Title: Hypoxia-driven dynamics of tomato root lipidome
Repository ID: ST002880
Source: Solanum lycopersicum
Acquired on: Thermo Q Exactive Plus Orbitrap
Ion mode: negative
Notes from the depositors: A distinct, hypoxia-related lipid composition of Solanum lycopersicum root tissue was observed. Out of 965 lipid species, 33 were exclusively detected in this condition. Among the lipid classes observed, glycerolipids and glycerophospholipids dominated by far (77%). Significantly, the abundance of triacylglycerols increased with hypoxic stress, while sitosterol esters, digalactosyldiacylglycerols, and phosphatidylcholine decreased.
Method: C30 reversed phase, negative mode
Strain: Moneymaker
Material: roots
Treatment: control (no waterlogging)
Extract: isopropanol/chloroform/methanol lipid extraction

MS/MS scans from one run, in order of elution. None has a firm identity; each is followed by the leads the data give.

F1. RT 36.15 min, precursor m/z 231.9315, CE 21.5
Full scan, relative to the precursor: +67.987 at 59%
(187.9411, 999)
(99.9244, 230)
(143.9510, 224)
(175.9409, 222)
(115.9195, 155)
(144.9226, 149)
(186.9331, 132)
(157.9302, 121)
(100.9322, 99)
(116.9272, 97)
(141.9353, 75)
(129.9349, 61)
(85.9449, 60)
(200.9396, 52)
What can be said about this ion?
Reads as inorganic or metal-containing ion.

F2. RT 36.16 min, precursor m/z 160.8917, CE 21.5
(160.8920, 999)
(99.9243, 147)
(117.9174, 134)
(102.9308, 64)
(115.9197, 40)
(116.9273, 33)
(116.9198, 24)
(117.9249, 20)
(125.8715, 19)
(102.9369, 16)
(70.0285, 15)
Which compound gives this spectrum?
Reads as inorganic or metal-containing ion. The spectrum may be mixed.

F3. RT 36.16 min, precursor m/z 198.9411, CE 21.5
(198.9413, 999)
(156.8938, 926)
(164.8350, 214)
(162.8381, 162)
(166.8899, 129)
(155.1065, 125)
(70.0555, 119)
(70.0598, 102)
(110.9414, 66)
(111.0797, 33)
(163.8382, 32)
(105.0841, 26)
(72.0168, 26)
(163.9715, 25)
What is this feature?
Reads as inorganic or metal-containing ion.

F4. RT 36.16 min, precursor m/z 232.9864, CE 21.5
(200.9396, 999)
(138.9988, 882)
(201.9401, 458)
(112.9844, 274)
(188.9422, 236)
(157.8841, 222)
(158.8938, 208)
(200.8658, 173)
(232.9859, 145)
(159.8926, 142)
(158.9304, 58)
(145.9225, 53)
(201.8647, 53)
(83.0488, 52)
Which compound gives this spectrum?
Reads as inorganic or metal-containing ion. The spectrum may be mixed.

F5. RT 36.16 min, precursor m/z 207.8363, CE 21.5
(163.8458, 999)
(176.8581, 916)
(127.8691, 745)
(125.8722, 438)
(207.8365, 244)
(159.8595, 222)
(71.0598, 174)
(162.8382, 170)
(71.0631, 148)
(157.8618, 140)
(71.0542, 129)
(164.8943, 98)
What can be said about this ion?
Reads as inorganic or metal-containing ion. The spectrum may be mixed.

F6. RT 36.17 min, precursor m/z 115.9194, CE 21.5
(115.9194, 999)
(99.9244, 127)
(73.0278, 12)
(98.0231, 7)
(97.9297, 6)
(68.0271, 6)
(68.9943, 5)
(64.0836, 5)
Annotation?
Reads as inorganic or metal-containing ion. A better scan would help confirm this.

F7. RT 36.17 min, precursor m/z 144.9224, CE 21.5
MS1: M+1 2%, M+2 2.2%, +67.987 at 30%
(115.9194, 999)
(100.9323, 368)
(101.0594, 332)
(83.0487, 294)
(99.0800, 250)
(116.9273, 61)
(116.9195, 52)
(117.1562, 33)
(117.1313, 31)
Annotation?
Reads as inorganic or metal-containing ion.

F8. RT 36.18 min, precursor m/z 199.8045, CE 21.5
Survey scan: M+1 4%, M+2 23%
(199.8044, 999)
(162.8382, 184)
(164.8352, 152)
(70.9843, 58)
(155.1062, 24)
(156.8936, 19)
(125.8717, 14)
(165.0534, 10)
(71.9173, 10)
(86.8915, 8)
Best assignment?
Reads as inorganic or metal-containing ion.

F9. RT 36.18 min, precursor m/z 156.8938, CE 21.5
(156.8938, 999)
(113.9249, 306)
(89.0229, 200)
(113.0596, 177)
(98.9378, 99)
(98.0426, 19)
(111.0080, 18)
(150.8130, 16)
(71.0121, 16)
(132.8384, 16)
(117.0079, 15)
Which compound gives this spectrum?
Reads as inorganic or metal-containing ion. The spectrum may be mixed.

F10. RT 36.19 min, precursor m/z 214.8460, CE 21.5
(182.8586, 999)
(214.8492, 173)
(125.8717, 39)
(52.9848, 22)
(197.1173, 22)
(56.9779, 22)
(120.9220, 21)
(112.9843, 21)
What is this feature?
Reads as inorganic or metal-containing ion. A better scan would help confirm this. The spectrum may be mixed.

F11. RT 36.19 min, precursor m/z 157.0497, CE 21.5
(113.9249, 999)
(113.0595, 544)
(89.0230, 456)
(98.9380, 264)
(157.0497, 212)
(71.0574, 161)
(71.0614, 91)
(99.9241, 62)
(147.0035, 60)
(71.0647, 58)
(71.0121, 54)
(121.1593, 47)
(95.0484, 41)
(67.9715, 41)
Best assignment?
Reads as inorganic or metal-containing ion. A better scan would help confirm this. The spectrum may be mixed.

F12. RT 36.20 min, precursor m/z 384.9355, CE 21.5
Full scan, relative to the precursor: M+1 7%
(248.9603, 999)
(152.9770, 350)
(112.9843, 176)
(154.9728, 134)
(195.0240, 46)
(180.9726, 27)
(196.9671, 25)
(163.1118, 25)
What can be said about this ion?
Reads as inorganic or metal-containing ion.

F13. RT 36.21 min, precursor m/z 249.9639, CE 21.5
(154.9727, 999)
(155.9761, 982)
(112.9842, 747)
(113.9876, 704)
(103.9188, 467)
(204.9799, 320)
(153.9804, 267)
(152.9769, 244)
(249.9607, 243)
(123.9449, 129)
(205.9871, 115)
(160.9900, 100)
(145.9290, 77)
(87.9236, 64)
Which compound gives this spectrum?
Reads as inorganic or metal-containing ion. The spectrum may be mixed.

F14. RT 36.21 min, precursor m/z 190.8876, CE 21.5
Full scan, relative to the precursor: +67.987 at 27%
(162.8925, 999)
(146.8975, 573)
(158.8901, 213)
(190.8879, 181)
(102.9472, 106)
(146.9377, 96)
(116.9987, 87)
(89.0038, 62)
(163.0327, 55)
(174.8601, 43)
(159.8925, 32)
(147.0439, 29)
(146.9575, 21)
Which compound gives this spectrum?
Reads as inorganic or metal-containing ion.

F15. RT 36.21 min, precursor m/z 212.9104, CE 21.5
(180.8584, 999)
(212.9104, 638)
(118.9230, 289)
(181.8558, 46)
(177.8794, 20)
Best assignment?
Reads as inorganic or metal-containing ion. The spectrum may be mixed.

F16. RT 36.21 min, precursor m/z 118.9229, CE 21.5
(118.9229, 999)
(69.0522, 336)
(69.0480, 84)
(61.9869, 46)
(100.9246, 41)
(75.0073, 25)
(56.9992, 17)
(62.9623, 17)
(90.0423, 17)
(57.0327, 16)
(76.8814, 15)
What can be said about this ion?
Reads as inorganic or metal-containing ion. A better scan would help confirm this. The spectrum may be mixed.

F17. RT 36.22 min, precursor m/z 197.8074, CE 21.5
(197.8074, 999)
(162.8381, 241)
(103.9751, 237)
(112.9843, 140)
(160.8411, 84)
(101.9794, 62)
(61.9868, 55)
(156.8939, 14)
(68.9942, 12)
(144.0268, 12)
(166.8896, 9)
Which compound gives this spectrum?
Reads as inorganic or metal-containing ion.

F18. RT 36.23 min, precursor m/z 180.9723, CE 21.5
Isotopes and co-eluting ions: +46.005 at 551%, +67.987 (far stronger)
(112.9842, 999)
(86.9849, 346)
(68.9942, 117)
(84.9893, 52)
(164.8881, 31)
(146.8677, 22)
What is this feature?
Reads as inorganic or metal-containing ion.

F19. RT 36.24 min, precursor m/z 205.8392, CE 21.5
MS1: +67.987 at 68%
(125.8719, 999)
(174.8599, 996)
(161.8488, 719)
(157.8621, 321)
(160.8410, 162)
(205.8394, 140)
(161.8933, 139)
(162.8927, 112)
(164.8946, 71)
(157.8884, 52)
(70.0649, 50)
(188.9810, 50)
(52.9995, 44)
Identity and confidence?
Reads as inorganic or metal-containing ion.

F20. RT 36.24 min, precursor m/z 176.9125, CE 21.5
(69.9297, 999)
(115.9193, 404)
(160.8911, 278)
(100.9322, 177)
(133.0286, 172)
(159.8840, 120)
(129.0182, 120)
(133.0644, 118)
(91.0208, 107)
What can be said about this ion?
Reads as inorganic or metal-containing ion. The spectrum may be mixed.

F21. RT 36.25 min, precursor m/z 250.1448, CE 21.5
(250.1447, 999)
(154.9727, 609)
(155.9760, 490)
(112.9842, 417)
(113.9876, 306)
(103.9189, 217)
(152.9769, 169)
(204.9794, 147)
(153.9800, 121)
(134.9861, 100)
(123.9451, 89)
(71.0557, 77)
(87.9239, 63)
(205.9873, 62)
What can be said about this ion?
Reads as inorganic or metal-containing ion. The spectrum may be mixed.

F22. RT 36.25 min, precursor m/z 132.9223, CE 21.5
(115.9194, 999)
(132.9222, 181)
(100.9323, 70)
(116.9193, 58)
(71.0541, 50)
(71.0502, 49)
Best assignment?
Reads as inorganic or metal-containing ion. A better scan would help confirm this.

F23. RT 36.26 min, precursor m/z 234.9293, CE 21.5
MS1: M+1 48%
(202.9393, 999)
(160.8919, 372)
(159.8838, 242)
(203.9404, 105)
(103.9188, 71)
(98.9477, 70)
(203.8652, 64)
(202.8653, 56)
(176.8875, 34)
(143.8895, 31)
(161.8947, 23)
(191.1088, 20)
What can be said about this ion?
Reads as inorganic or metal-containing ion.

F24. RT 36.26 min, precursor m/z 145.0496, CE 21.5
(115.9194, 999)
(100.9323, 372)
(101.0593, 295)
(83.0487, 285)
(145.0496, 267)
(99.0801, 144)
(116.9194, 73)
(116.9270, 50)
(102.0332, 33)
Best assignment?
Reads as inorganic or metal-containing ion. A better scan would help confirm this. The spectrum may be mixed.

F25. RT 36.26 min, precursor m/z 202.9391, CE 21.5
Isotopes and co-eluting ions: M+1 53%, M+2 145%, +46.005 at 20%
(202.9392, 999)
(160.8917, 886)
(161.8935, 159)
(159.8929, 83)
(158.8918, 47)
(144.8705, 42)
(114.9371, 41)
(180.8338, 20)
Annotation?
Reads as inorganic or metal-containing ion.

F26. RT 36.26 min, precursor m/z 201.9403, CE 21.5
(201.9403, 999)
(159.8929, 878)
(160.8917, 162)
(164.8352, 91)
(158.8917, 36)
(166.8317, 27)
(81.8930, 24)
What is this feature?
Reads as inorganic or metal-containing ion.

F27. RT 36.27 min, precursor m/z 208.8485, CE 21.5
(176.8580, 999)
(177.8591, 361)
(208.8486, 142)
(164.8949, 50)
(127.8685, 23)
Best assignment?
Reads as inorganic or metal-containing ion.

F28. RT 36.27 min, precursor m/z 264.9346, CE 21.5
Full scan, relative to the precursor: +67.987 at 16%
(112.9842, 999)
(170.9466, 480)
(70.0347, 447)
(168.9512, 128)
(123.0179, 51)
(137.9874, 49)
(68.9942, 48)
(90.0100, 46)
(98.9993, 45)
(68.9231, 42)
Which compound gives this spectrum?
Reads as inorganic or metal-containing ion.

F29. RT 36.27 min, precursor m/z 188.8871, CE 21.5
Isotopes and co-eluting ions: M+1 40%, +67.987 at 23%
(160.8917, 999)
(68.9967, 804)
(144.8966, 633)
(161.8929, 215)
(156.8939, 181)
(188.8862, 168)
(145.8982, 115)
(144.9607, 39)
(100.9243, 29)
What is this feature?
Reads as inorganic or metal-containing ion. A better scan would help confirm this.
